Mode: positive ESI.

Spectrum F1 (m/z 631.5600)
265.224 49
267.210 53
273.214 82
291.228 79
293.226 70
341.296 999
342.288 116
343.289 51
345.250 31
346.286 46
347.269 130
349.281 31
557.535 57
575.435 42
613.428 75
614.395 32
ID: The ion is C41H75O4+. This scan alone may not settle the call. Some main peaks are unassigned, so the spectrum may be mixed. Retention time: 1829 s.

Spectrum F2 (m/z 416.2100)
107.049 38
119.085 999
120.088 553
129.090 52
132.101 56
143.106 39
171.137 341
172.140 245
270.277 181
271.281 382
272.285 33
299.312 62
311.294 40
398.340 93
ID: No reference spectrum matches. No formula scored well. Small ions: 171.137 C10H19O2+, 132.101 C6H14NO2+, 129.090 C7H13O2+, 119.085 C9H11+. Retention time: 1829 s.

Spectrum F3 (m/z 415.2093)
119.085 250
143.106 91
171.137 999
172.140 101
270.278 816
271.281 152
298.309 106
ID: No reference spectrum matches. No formula scored well. Small ions: 171.137 C10H19O2+, 143.106 C8H15O2+, 119.085 C9H11+. Retention time: 1848 s.

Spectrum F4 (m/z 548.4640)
219.173 156 C15H23O+
270.278 406 C17H36NO+
305.210 35 C19H29O3+
376.392 216 C26H50N+
394.402 108 C26H52NO+
474.368 29
530.394 48
548.464 999 precursor
ID: Ion formula probably C34H62NO4+. This scan alone may not settle the call. Retention time: 1861 s.

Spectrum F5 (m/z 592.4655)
104.106 999 C5H14NO+
124.999 33
184.072 174 C5H15NO4P+
298.309 40 C19H40NO+
592.470 250 precursor
ID: C32H67NO6P+; most likely C32H66NO6P as [M+H]+. No structure assigned. Class: Glycerophospholipids. Retention time: 1885 s.

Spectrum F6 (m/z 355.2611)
91.057 92
147.116 133 C11H15+
162.183 61
184.872 64
186.066 69
187.075 406 C12H11O2+
187.111 311 C13H15O+
243.136 213 C16H19O2+
271.203 109
281.186 77
283.169 111
285.008 999
297.872 69
299.165 121
299.199 819 C20H27O2+ loss of C4H8
300.819 67
313.307 63
343.111 62
ID: Ion formula probably C24H35O2+. This scan alone may not settle the call. Retention time: 1900 s.

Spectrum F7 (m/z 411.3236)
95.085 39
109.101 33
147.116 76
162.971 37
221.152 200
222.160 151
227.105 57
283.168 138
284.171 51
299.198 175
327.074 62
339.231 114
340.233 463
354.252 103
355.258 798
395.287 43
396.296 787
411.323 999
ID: Ion formula probably C28H43O2+. Some main peaks are unassigned, so the spectrum may be mixed. Retention time: 1905 s.

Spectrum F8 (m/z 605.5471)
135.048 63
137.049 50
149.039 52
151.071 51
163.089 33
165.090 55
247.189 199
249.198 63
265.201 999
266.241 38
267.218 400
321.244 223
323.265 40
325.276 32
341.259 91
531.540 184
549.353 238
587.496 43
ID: The ion is C39H73O4+. This scan alone may not settle the call. Retention time: 1927 s.

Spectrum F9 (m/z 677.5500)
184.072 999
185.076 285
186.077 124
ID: Reads as inorganic or metal-containing ion. This scan alone may not settle the call. Retention time: 1929 s.

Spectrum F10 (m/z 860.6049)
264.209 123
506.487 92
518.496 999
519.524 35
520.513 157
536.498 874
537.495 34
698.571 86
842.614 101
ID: The ion is C46H86NO13+. This scan alone may not settle the call. Retention time: 1941 s.

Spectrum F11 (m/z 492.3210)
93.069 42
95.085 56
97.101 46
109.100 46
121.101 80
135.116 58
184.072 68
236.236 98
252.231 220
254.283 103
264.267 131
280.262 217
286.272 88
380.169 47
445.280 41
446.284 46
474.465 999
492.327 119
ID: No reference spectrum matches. No formula scored well. Small ions: 135.116 C10H15+, 121.101 C9H13+, 95.085 C7H11+. Retention time: 1942 s.

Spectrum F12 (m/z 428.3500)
185.153 839 C11H21O2+
270.278 999 C17H36NO+
288.288 43 C17H38NO2+
ID: Ion formula probably C28H46NO2+. This scan alone may not settle the call. Retention time: 1958 s.

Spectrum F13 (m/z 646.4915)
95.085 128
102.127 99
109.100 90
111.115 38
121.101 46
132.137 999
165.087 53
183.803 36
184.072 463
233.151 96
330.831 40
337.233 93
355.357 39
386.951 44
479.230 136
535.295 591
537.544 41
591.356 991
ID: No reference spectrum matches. No formula scored well. Small ions: 132.137 C7H18NO+, 109.100 C8H13+, 102.127 C6H16N+, 95.085 C7H11+. Retention time: 1962 s.

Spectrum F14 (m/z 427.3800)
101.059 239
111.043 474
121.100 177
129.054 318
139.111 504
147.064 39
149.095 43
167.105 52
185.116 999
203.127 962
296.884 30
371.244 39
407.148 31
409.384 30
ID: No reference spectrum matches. No formula scored well. Small ions: 139.111 C9H15O+, 129.054 C6H9O3+, 121.100 C9H13+, 111.043 C6H7O2+, 101.059 C5H9O2+. Retention time: 1963 s.

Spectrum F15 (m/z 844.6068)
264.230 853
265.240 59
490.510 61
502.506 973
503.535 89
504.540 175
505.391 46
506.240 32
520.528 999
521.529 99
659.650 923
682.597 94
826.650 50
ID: The ion is C46H86NO12+. This scan alone may not settle the call. Retention time: 2009 s.

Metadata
Organism or sample type: Homo sapiens
Acquired on: LTQ Orbitrap Velos
Preparation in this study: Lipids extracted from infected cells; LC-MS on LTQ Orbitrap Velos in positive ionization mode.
Strain: 2B4
Material: cells
Treatment: mock infection
Time: 36 h post-infection
Method: lipidomics, positive ionization, LTQ Orbitrap Velos
Dose: MOI 5
Title: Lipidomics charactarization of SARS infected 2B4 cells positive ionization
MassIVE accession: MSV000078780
